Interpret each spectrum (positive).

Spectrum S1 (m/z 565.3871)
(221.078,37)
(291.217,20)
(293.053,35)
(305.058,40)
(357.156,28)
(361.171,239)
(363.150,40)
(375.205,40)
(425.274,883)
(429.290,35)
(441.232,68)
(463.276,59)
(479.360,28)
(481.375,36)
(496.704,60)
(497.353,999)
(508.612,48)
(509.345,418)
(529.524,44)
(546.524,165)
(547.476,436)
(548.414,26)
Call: Tentative composition C36H53O5+. This scan alone may not settle the call. Much of the strong signal is not assigned to this ion. Observed at 15.6 min.

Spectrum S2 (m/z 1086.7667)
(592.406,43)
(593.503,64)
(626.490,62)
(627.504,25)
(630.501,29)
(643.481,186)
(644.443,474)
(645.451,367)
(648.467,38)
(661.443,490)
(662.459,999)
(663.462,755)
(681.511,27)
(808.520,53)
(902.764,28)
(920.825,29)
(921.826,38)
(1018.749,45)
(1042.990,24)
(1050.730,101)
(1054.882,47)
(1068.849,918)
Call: Tentative composition C70H104NO8+. Another ion of the same compound would help confirm this. Confidence 0.50. Observed at 15.6 min.
Annotated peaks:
626.490 C43H64NO2+
643.481 C39H65NO6+•
644.443 C45H58NO2+
645.451 C42H61O5+
661.443 C42H61O6+
662.459 C38H64NO8+
1018.749 C66H100NO7+ (loss of C4H4O)
1050.730 C70H98O7+•

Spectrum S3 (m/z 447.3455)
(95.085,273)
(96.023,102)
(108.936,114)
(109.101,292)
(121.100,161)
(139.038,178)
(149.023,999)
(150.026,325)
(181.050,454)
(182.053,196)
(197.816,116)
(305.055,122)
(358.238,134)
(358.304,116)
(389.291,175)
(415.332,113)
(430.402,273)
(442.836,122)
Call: C28H47O4+; most likely C28H46O4 as [M+H]+. No structure assigned. Likely class: Benzene and substituted derivatives. Confidence 0.77. Observed at 15.6 min.
Possible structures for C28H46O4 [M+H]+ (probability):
9% Didecyl phthalate, CCCCCCCCCCOC(=O)c1ccccc1C(=O)OCCCCCCCCCC
5% bis(2-propylheptyl) benzene-1,2-dicarboxylate, CCCCCC(CCC)COC(=O)c1ccccc1C(=O)OCC(CCC)CCCCC
86% other
Annotated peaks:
95.085 C7H11+
109.101 C8H13+
121.100 C9H13+
139.038 C7H7O3+
149.023 C8H5O3+
181.050 C9H9O4+

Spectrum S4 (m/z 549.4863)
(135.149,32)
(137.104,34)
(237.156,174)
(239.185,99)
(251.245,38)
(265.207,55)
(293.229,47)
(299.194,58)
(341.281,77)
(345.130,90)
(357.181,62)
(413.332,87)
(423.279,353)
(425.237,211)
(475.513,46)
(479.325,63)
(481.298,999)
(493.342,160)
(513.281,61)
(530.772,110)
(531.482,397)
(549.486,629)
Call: The ion is C35H65O4+. This scan alone may not settle the call. Much of the strong signal is not assigned to this ion. Observed at 15.7 min.

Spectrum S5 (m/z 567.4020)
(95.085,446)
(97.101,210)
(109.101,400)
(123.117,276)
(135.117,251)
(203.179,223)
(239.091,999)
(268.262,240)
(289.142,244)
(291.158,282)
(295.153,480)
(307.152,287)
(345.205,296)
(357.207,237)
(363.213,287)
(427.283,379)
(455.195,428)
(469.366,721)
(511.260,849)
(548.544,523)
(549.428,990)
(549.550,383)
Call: [M+H]+ of C36H54O5; a weak lead is Furoadhyperforin B, CCC(C)C(=O)C12C(=O)C3=C(OC(C(C)(C)O)C3)C(CC=C(C)C)(CC(CC=C(C)C)C1(C)CCC=C(C)C)C2=O or something close to it. Confidence 0.51. Observed at 15.7 min.
Annotated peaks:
95.085 C7H11+
97.101 C7H13+
109.101 C8H13+
123.117 C9H15+
135.117 C10H15+
203.179 C15H23+
239.091 C12H15O5+
289.142 C17H21O4+
291.158 C17H23O4+
295.153 C16H23O5+
307.152 C17H23O5+
345.205 C21H29O4+
427.283 C27H39O4+
469.366 C31H49O3+ (loss of C5H6O2)

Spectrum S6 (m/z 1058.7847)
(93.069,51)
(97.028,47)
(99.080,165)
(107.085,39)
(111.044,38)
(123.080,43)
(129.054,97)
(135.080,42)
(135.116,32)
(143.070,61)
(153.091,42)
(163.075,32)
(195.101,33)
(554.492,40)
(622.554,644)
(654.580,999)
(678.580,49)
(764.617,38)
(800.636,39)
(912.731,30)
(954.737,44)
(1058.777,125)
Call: Small ions: 143.070 C7H11O3+, 129.054 C6H9O3+, 93.069 C7H9+. Observed at 15.7 min.

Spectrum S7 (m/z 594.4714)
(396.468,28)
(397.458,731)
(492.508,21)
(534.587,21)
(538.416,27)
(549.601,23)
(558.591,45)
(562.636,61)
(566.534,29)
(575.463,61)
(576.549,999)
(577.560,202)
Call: Tentative composition C35H64NO6+. This scan alone may not settle the call. Observed at 15.7 min.

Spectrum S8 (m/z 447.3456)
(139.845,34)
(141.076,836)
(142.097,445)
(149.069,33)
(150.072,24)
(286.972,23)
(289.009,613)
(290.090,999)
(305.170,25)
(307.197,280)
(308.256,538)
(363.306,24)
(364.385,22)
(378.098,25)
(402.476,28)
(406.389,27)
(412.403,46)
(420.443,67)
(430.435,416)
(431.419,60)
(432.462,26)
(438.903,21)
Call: The ion is C28H47O4+. This scan alone may not settle the call. Much of the strong signal is not assigned to this ion. Observed at 15.8 min.

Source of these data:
Source given for the study: soil microbial community
Mass spectrometer: LTQ Orbitrap Velos Pro
Preparation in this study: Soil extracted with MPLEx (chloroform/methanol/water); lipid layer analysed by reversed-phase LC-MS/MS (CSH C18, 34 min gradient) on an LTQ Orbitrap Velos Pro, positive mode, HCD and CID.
Sample metadata: time: 0 min after wet-up; method: LC-MS/MS positive mode, reversed-phase lipidomics; material: arid grassland soil; treatment: dry soil, no rewetting
Study: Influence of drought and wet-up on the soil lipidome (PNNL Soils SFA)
